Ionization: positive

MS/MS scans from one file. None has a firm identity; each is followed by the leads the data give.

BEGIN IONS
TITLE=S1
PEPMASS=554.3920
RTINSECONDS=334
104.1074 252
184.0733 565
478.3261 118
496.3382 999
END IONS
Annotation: Ion C26H57N3O7P+, likely [M+NH4]+ of C26H53N2O7P; structure open.
Annotated peaks: 496.3382 C24H51NO7P+; 478.3261 C24H49NO6P+; 104.1074 C5H14NO+

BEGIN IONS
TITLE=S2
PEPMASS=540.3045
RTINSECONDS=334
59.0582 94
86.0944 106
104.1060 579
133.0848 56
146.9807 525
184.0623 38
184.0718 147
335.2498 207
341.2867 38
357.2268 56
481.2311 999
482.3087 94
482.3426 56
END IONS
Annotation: Ion C26H48NNaO7P+, likely [M+Na]+ of C26H48NO7P; structure open. Likely class: Glycerophospholipids.
Annotated peaks: 481.2311 C23H39NaO7P+; 146.9807 C2H5NaO4P+; 104.1060 C5H14NO+

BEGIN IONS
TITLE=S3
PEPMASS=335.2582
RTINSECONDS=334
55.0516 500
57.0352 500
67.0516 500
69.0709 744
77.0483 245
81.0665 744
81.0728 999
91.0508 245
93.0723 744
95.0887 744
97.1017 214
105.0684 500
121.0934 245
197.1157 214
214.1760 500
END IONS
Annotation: Ion formula C21H35O3+; adduct and structure open. Possibly formed in the source. Much of the strong signal is not assigned to this ion.

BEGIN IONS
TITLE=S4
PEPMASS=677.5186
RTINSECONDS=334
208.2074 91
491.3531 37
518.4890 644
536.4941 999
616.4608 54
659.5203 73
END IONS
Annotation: Tentatively the lipid PE-Cer 34:1;O3 (C36H73N2O7P, [M+H]+).
Annotated peaks: 208.2074 C14H26N+

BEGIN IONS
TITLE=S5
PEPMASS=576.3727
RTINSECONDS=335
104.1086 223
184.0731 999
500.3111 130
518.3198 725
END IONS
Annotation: Ion formula probably C26H56N3NaO7P+. This ion alone may not settle the call.
Annotated peaks: 518.3198 C24H50NNaO7P+; 500.3111 C24H48NNaO6P+; 104.1086 C5H14NO+

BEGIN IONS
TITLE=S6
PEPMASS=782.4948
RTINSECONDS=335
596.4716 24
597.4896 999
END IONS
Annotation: Ion formula probably C42H73NO10P+.

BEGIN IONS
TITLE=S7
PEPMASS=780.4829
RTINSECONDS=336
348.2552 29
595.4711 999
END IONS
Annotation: Ion formula probably C42H71NO10P+.

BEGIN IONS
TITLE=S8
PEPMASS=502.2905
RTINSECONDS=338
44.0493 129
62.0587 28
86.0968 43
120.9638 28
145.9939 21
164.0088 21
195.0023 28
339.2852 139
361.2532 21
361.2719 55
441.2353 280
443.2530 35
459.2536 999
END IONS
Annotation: Ion formula C23H46NNaO7P+; adduct and structure open. Much of the strong signal is not assigned to this ion.

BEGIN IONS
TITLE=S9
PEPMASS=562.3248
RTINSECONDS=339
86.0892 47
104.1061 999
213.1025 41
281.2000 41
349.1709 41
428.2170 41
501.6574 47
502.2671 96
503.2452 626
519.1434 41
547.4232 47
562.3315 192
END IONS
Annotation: Probably LPC 18:0, C26H54NO7P, as [M+K]+. This ion alone may not settle the call.
Annotated peaks: 562.3315 C26H54KNO7P+ (precursor); 502.2671 C23H46KNO6P+; 104.1061 C5H14NO+

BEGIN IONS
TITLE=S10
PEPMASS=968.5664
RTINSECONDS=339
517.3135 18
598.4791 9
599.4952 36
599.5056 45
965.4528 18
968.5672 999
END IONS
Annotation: Probably LPE 18:3, C23H42NO7P, as [2M+NH4]+. This ion alone may not settle the call.

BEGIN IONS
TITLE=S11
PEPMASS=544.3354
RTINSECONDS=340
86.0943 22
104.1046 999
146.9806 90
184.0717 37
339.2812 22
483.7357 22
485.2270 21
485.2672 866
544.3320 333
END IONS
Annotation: Ion formula C26H52NNaO7P+; adduct and structure open.

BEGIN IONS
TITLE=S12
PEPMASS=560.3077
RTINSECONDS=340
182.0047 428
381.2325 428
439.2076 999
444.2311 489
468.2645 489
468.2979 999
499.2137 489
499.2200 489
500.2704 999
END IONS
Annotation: Ion formula C26H52KNO7P+; adduct and structure open. Likely class: Glycerophospholipids. This ion alone may not settle the call.
Annotated peaks: 468.2979 C24H48KNO3P+; 468.2645 C23H44KNO4P+

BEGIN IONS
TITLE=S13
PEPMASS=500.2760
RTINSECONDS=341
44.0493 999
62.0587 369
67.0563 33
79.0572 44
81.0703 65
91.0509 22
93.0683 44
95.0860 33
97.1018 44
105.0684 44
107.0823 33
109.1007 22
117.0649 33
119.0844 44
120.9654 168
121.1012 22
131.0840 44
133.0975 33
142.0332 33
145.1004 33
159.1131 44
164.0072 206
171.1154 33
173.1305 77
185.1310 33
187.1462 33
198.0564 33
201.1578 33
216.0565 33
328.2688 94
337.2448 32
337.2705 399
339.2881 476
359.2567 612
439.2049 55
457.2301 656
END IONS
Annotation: Tentatively the lipid LPE 20:5 (C25H42NO7P, [M+H]+).
Annotated peaks: 457.2301 C23H38O7P+; 359.2567 C23H35O3+; 339.2881 C21H39O3+; 337.2705 C21H37O3+; 173.1305 C13H17+; 131.0840 C10H11+; 119.0844 C9H11+; 105.0684 C8H9+; 97.1018 C7H13+; 93.0683 C7H9+; 81.0703 C6H9+; 62.0587 C2H8NO+; 44.0493 C2H6N+

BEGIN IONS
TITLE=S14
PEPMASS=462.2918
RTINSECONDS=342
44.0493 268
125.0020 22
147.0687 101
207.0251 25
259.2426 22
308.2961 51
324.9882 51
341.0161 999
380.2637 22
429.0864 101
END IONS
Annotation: Reads as siloxane background ion.

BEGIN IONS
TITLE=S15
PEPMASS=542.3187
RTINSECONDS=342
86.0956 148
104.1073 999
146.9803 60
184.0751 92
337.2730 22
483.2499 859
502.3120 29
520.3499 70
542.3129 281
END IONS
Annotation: Ion C26H50NNaO7P+, likely [M+Na]+ of C26H50NO7P; structure open. Likely class: Glycerophospholipids.
Annotated peaks: 483.2499 C23H41NaO7P+; 146.9803 C2H5NaO4P+; 104.1073 C5H14NO+; 86.0956 C5H12N+
